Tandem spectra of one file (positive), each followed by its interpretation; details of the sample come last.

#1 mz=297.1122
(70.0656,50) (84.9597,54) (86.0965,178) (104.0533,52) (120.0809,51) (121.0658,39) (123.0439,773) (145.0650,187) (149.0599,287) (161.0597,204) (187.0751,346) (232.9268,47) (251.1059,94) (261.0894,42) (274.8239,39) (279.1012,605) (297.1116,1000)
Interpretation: Losses from the precursor: H2O to 279.1012, CH2O2 to 251.1059. Fragments with one fitting formula: 120.0809 C8H10N+, 86.0965 C5H12N+, 70.0656 C4H8N+. Often a marker: 86.0965 (leucine or isoleucine immonium); isomers are possible. Retention time: 2.7 min.

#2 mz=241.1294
(58.0655,155)[C3H8N+] (70.0652,82)[C4H8N+] (72.0809,55)[C4H10N+] (84.0445,505)[C4H6NO+] (84.0809,422)[C5H10N+] (86.0966,271)[C5H12N+] (95.0601,50)[C5H7N2+ from *Cc1cncn1C] (96.0681,62) (109.0761,874)[C6H9N2+] (110.0713,78)[C5H8N3+ histidine immonium] (124.0865,72)[C6H10N3+] (126.1025,397)[C6H12N3+] (128.1073,46) (129.1022,538)[C6H13N2O+] (130.0494,169)[C5H8NO3+] (130.0860,47)[C6H12NO2+] (140.0336,43)[C6H6NO3+] (142.0467,156) (150.1023,64)[C8H12N3+ (C2H5NO3 lost)] (153.0654,190)[C7H9N2O2+ from *C(Cc1cncn1C)C(=O)O] (168.1125,75)[C8H14N3O+ (C2H3NO2 lost)] (170.0923,585)[C7H12N3O2+ from *NC(Cc1cncn1C)C(=O)O] (180.1133,49)[C9H14N3O+ (CH3NO2 lost)] (196.0953,252)[C8H12N4O2+•] (197.0888,79) (197.1394,79)[C9H17N4O+ (CO2 lost)] (224.1027,174)[C10H14N3O3+ (NH3 lost)] (241.1287,1000)[C10H17N4O3+ precursor]
Interpretation: [M+H]+ of C10H16N4O3, probably Anserine, Cn1cncc1CC(NC(=O)CCN)C(=O)O. Class: Peptidomimetics. Retention time: 0.4 min.
Structure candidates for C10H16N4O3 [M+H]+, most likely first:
- Anserine, Cn1cncc1CC(NC(=O)CCN)C(=O)O, p=0.75
- Balenine, Cn1cnc(CC(NC(=O)CCN)C(=O)O)c1, p=0.04
- other, p=0.21

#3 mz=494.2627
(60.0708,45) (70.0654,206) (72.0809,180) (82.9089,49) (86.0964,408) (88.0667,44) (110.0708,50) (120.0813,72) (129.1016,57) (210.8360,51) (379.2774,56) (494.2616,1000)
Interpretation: Fragments with one fitting formula: 120.0813 C8H10N+, 110.0708 C5H8N3+, 86.0964 C5H12N+, 72.0809 C4H10N+, 70.0654 C4H8N+. Often a marker: 120.0813 (phenylalanine immonium), 86.0964 (leucine or isoleucine immonium), 70.0654 (proline immonium); isomers are possible. Retention time: 2.9 min.

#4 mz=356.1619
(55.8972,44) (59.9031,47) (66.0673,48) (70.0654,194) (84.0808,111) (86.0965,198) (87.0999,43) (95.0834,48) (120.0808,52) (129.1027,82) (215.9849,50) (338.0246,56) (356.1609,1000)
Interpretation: Fragments with one fitting formula: 129.1027 C6H13N2O+, 120.0808 C8H10N+, 86.0965 C5H12N+, 84.0808 C5H10N+, 70.0654 C4H8N+. Often a marker: 120.0808 (phenylalanine immonium), 86.0965 (leucine or isoleucine immonium), 84.0808 (lysine or pipecolate immonium); isomers are possible. Retention time: 2.4 min.

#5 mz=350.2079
(52.0546,30) (59.9205,23) (62.0748,26) (70.0655,50)[C4H8N+] (81.8955,26) (86.0967,212)[C5H12N+] (120.0808,1000)[C8H10N+] (130.0650,70)[C9H8N+] (154.0696,30) (191.1178,579)[C11H15N2O+] (192.1207,33) (219.1137,57)[C12H15N2O2+]
Interpretation: Tentatively Ala-Phe-Ile, CCC(C)C(NC(=O)C(Cc1ccccc1)NC(=O)C(C)N)C(=O)O or a related isomer (C18H27N3O4, [M+H]+). Retention time: 3.0 min.
Structure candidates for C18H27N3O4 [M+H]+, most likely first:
- Ala-Phe-Leu, CC(C)CC(NC(=O)C(Cc1ccccc1)NC(=O)C(C)N)C(=O)O, p=0.16
- Ala-Phe-Ile, CCC(C)C(NC(=O)C(Cc1ccccc1)NC(=O)C(C)N)C(=O)O, p=0.12
- other, p=0.72

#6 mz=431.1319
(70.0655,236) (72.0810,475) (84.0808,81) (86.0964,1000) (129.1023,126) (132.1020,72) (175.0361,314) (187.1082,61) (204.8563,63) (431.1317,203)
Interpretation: Fragments with one fitting formula: 132.1020 C6H14NO2+, 129.1023 C6H13N2O+, 86.0964 C5H12N+, 84.0808 C5H10N+, 72.0810 C4H10N+, 70.0655 C4H8N+. Often a marker: 86.0964 (leucine or isoleucine immonium), 70.0655 (proline immonium); isomers are possible. Retention time: 2.3 min.

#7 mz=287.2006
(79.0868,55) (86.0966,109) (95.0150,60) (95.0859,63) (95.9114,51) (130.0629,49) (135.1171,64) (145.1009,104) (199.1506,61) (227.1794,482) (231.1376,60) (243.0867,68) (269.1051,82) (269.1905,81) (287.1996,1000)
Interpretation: Losses from the precursor: H2O to 269.1905, C4H8 to 231.1376, C2H4O2 to 227.1794. Fragments with one fitting formula: 145.1009 C11H13+, 135.1171 C10H15+, 95.0859 C7H11+, 86.0966 C5H12N+. Often a marker: 86.0966 (leucine or isoleucine immonium); isomers are possible. Retention time: 2.7 min.

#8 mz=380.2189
(56.0499,67)[C3H6N+] (70.0654,68)[C4H8N+] (74.0601,101)[C3H8NO+] (86.0967,501)[C5H12N+] (101.0708,247)[C4H9N2O+] (120.0810,499)[C8H10N+] (143.1174,65)[C7H15N2O+] (177.1016,62)[C10H13N2O+] (187.1440,1000)[C9H19N2O2+] (215.1391,97)[C10H19N2O3+] (219.7880,59) (221.1283,758)[C12H17N2O2+] (324.7957,64)
Interpretation: Likely formula C19H29N3O5 ([M+H]+, ion C19H30N3O5+). Retention time: 3.0 min.
Structure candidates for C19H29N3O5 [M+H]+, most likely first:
- Thr-Phe-Ile, CCC(C)C(NC(=O)C(Cc1ccccc1)NC(=O)C(N)C(C)O)C(=O)O, p=0.16
- Thr-Phe-Leu, CC(C)CC(NC(=O)C(Cc1ccccc1)NC(=O)C(N)C(C)O)C(=O)O, p=0.05
- other, p=0.79

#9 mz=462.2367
(70.0653,166)[C4H8N+] (72.0813,60)[C4H10N+] (84.0813,46)[C5H10N+] (86.0965,205)[C5H12N+] (120.0809,95)[C8H10N+] (229.1562,52)[C14H19N3+•] (462.2364,1000)[C22H37KN3O5+ precursor]
Interpretation: Ion formula probably C22H37KN3O5+. Another ion of the same compound would help confirm this. Retention time: 3.0 min.

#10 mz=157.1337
(69.0701,67)[C5H9+ (C3H8N2O lost)] (70.0655,55)[C4H8N+ (C4H9NO lost)] (72.0812,86)[C4H10N+ (C4H7NO lost)] (84.0808,36) (86.0965,1000)[C5H12N+ (C3H5NO lost)] (97.0285,146) (110.0713,151) (112.0757,99)[C6H10NO+ (C2H7N lost)] (114.0549,22) (115.9637,74) (125.0028,34) (129.0659,20)
Interpretation: Ion formula probably C8H17N2O+. Retention time: 0.5 min.

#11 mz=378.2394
(66.9665,38) (70.0654,77)[C4H8N+] (72.0810,323)[C4H10N+] (83.8978,39) (86.0965,1000)[C5H12N+] (120.0809,417)[C8H10N+] (185.1651,500)[C10H21N2O+] (213.1595,65)[C11H21N2O2+] (233.1643,50)[C14H21N2O+]
Interpretation: Tentatively Val-Ile-Phe, CCC(C)C(NC(=O)C(N)C(C)C)C(=O)NC(Cc1ccccc1)C(=O)O or a related isomer (C20H31N3O4, [M+H]+). Class: Polypeptides. Retention time: 3.1 min.
Structure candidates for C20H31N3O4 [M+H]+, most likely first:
- Val-Leu-Phe, CC(C)CC(NC(=O)C(N)C(C)C)C(=O)NC(Cc1ccccc1)C(=O)O, p=0.19
- Val-Ile-Phe, CCC(C)C(NC(=O)C(N)C(C)C)C(=O)NC(Cc1ccccc1)C(=O)O, p=0.08
- other, p=0.73

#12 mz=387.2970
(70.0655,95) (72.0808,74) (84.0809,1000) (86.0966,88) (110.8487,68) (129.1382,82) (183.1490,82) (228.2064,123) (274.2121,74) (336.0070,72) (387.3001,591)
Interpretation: Tentative formulas, best first: C19H39N4O4+ (score 0.57, explains 85%). If right, neutral C19H38N4O4, [M+H]+. Assuming C19H39N4O4+: fragment formulas: 274.2121 C13H28N3O3+, 228.2064 C12H26N3O+, 183.1490 C10H19N2O+, 129.1382 C7H17N2+, 86.0966 C5H12N+, 84.0809 C5H10N+, 72.0808 C4H10N+, 70.0655 C4H8N+. Retention time: 0.7 min.

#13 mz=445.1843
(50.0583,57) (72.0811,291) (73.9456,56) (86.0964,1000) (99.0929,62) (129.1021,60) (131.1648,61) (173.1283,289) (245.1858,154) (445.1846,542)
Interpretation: Fragments with one fitting formula: 86.0964 C5H12N+, 72.0811 C4H10N+. Often a marker: 86.0964 (leucine or isoleucine immonium); isomers are possible. Retention time: 3.3 min.

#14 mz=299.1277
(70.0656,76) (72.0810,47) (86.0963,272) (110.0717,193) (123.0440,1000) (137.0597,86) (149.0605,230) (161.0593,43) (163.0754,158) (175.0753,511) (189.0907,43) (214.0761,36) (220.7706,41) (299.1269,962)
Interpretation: Fragments with one fitting formula: 123.0440 C7H7O2+, 86.0963 C5H12N+, 70.0656 C4H8N+. Often a marker: 86.0963 (leucine or isoleucine immonium); isomers are possible. Retention time: 2.5 min.

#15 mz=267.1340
(56.0500,43)[C3H6N+] (60.9328,30) (72.0811,549)[C4H10N+] (74.0603,1000)[C3H8NO+] (78.0153,30) (112.8952,39) (120.0807,452)[C8H10N+] (136.0759,42)[C8H10NO+] (137.0597,476)[C8H9O2+] (145.8311,38) (166.0862,490)[C9H12NO2+] (167.0882,47) (179.0711,168)[C10H11O3+ (C3H8N2O lost)] (221.1296,62)[C12H17N2O2+ (CH2O2 lost)] (249.1246,44)[C13H17N2O3+ (H2O lost)] (250.1436,681) (251.1476,83) (267.1350,134)[C13H19N2O4+ precursor]
Interpretation: Likely H-Thr-Phe-OH, CC(O)C(N)C(=O)NC(Cc1ccccc1)C(=O)O or a close isomer (C13H18N2O4, [M+H]+). Class: Carboxylic acids and derivatives. Retention time: 0.9 min.
Structure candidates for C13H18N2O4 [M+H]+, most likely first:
- H-Thr-Phe-OH, CC(O)C(N)C(=O)NC(Cc1ccccc1)C(=O)O, p=0.82
- other, p=0.18

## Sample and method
Sample origin: Rattus norvegicus
Instrument: Q Exactive
This injection: material: cecum; method: C18 reverse phase, positive mode, Q Exactive; setting: site NY; extract: 50% MeOH
Title: CMI - SEED - Cecum Metabolomics
